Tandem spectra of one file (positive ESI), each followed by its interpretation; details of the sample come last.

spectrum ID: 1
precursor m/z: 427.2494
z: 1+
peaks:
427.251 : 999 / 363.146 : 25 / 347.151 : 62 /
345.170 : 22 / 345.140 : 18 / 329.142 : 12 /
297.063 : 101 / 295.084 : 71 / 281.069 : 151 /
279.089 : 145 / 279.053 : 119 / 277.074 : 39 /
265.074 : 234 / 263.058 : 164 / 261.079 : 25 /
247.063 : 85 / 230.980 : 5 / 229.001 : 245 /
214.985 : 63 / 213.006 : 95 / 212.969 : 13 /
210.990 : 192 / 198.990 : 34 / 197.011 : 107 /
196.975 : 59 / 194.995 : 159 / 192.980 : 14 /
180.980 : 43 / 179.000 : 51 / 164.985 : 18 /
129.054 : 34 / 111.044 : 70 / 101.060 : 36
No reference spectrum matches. No confident formula. Fragments with one fitting formula: 111.044 C6H7O2+, 101.060 C5H9O2+. Observed at 2228 s.

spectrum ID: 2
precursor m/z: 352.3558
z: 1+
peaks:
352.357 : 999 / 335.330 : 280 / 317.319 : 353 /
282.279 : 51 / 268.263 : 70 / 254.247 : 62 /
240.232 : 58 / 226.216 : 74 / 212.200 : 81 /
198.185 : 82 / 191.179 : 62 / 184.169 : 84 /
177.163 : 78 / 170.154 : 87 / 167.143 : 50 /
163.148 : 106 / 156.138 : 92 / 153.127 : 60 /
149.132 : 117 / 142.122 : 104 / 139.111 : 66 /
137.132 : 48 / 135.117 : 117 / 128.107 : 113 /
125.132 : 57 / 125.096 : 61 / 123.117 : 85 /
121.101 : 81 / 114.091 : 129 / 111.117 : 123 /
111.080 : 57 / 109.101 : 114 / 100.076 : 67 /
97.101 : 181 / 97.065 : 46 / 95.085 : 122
Tentatively the lipid FA 23:1 amide (C23H45NO, [M+H]+). Observed at 2229 s.
Annotated peaks: 352.357 C23H46NO+ (precursor); 335.330 C23H43O+ (NH3 lost); 317.319 C23H41+ (H2O + NH3 lost); 282.279 C18H36NO+ (C5H10 lost); 268.263 C17H34NO+ (C6H12 lost); 254.247 C16H32NO+ (C7H14 lost); 240.232 C15H30NO+; 226.216 C14H28NO+; 212.200 C13H26NO+; 198.185 C12H24NO+; 191.179 C14H23+; 184.169 C11H22NO+; 177.163 C13H21+; 170.154 C10H20NO+; 167.143 C11H19O+; 163.148 C12H19+; 156.138 C9H18NO+; 153.127 C10H17O+; 149.132 C11H17+; 142.122 C8H16NO+; 139.111 C9H15O+; 137.132 C10H17+; 135.117 C10H15+; 128.107 C7H14NO+; 125.132 C9H17+; 125.096 C8H13O+; 123.117 C9H15+; 121.101 C9H13+; 114.091 C6H12NO+; 111.117 C8H15+; 111.080 C7H11O+; 109.101 C8H13+; 100.076 C5H10NO+; 97.101 C7H13+; 97.065 C6H9O+; 95.085 C7H11+

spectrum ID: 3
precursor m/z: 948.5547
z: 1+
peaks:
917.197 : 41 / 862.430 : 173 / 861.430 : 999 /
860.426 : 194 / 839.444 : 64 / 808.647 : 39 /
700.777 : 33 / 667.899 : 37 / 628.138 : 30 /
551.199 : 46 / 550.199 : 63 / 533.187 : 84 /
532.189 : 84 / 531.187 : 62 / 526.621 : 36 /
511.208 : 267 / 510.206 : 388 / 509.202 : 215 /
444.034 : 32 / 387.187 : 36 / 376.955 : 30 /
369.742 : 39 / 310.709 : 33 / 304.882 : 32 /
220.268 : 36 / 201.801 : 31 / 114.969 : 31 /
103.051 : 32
Best ion formula, uncertain: C51H83NO13P+. Another ion of the same compound would help confirm this. Much of the strong signal is not assigned to this ion. Observed at 2236 s.

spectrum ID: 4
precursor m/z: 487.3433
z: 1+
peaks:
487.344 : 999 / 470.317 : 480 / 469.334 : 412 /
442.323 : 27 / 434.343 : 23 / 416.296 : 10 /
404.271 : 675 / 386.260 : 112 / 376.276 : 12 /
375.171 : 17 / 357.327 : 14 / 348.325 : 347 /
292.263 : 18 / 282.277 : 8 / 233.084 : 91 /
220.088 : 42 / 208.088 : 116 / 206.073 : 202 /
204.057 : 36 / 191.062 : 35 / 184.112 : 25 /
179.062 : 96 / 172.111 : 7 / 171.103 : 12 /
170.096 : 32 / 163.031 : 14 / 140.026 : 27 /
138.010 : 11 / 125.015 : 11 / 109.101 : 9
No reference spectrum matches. Tentative formulas, best first: C30H48ClN2O+, score 0.21. Precursor loses NH3 to 470.317, H2O to 469.334. Observed at 2251 s.

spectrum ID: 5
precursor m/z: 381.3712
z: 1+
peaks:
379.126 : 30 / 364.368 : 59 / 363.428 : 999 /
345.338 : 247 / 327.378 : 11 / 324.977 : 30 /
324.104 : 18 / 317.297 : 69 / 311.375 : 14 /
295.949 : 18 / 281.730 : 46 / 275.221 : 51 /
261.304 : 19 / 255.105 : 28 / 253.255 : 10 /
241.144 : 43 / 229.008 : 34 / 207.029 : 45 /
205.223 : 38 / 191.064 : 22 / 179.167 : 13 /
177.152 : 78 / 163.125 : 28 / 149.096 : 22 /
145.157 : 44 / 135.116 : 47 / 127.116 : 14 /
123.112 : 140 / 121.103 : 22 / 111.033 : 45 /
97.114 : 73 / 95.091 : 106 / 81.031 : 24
The ion is C25H49O2+. This scan alone may not settle the call. Observed at 2254 s.

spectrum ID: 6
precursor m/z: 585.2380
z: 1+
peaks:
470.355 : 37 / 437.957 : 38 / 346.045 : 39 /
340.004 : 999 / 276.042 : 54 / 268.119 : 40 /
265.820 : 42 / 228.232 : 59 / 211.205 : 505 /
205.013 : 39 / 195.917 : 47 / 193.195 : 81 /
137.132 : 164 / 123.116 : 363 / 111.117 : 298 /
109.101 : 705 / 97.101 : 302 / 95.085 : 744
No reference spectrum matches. No confident formula. Fragments with one fitting formula: 137.132 C10H17+, 123.116 C9H15+, 111.117 C8H15+, 109.101 C8H13+, 97.101 C7H13+, 95.085 C7H11+. Observed at 2257 s.

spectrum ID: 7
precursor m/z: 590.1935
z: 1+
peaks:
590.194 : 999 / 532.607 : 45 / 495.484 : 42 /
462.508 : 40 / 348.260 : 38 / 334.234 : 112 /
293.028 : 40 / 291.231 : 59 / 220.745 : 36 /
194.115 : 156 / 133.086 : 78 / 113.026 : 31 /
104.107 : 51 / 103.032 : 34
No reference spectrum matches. No confident formula. Fragments with one fitting formula: 133.086 C6H13O3+, 104.107 C5H14NO+. Observed at 2264 s.

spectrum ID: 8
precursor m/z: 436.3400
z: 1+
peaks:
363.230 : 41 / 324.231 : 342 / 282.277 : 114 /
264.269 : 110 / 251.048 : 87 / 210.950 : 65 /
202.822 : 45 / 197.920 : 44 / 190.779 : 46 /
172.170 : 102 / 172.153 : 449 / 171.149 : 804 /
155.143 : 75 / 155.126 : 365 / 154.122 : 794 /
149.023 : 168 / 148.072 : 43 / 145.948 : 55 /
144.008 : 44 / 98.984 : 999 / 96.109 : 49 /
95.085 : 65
Best ion formula, uncertain: C26H46NO4+. This scan alone may not settle the call. Observed at 2272 s.

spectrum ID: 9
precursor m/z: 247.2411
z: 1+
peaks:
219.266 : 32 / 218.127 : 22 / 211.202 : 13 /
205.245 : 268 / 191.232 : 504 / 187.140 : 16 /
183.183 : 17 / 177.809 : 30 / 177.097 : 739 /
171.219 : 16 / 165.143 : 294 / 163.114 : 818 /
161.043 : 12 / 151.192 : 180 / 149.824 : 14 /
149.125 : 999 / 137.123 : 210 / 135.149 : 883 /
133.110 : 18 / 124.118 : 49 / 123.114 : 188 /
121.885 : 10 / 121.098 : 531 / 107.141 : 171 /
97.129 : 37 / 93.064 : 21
The ion is C18H31+. This scan alone may not settle the call. Much of the strong signal is not assigned to this ion. Observed at 2281 s.

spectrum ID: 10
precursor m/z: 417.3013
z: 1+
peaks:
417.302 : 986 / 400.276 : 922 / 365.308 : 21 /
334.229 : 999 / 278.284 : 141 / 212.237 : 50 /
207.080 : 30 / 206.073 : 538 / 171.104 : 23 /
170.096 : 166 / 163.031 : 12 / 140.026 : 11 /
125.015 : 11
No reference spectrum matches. Tentative formulas, best first: C26H42ClN2+, score 0.46. Precursor loses NH3 to 400.276. Fragments with one fitting formula: 170.096 C12H12N+. Observed at 2293 s.

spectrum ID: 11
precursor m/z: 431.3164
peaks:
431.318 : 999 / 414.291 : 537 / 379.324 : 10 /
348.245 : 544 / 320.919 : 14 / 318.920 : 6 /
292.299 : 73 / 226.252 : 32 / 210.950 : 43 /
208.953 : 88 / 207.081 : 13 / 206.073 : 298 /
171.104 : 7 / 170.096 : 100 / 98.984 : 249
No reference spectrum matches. Tentative formulas, best first: C27H44ClN2+, score 0.32. Precursor loses NH3 to 414.291. Fragments with one fitting formula: 170.096 C12H12N+. Observed at 2294 s.

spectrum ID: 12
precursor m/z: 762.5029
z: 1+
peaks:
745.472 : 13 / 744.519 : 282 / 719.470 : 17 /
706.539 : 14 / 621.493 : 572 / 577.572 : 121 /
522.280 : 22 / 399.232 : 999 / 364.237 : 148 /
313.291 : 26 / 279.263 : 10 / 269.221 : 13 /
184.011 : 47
The ion is C43H73NO8P+. This scan alone may not settle the call. Observed at 2299 s.
Annotated peaks: 577.572 C42H73+; 399.232 C28H31O2+

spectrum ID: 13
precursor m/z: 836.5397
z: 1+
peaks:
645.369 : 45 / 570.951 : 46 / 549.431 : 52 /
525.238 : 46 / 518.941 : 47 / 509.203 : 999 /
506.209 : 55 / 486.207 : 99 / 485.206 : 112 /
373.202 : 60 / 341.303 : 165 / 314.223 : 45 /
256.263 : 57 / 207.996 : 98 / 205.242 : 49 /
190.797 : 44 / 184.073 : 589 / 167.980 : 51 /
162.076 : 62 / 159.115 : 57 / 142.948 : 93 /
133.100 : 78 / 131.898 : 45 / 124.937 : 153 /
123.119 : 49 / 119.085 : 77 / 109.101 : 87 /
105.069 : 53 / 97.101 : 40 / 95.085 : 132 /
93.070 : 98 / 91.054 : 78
Best ion formula, uncertain: C46H79NO10P+. Much of the strong signal is not assigned to this ion. Observed at 2304 s.

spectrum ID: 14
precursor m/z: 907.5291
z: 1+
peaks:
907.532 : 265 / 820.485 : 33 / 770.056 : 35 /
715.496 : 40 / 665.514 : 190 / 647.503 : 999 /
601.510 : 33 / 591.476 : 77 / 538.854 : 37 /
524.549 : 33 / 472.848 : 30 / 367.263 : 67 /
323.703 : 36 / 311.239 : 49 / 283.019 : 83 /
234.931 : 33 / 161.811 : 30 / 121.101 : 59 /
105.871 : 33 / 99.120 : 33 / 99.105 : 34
Best ion formula, uncertain: C49H80O13P+. Observed at 2311 s.
Annotated peaks: 907.532 C49H80O13P+ (precursor); 665.514 C43H69O5+; 367.263 C25H35O2+; 283.019 C8H12O9P+; 121.101 C9H13+

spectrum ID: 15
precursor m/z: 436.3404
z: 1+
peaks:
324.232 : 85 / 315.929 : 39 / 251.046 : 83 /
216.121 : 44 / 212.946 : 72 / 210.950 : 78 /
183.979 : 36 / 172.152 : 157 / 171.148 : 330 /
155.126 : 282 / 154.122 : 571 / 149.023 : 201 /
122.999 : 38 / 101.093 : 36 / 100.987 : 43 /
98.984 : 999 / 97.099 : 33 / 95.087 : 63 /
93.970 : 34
Best ion formula, uncertain: C26H46NO4+. This scan alone may not settle the call. Much of the strong signal is not assigned to this ion. Observed at 2333 s.

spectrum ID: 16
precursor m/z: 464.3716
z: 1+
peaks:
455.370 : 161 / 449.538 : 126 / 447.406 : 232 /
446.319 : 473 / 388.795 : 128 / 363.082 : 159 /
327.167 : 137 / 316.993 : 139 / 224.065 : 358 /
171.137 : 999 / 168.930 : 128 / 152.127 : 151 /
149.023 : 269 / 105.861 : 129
The ion is C28H50NO4+. Observed at 2336 s.

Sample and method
Organism: Mus musculus
Acquired on: LTQ Orbitrap Velos
Study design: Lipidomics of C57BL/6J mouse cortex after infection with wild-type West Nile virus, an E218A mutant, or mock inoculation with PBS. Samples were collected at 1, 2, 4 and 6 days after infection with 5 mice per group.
Material: brain cortex
Strain: C57BL/6J
Treatment: wild-type West Nile virus
Method: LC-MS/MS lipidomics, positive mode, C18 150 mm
Time: 6 days
Extract: MPLEx chloroform/methanol, lipid phase
Project: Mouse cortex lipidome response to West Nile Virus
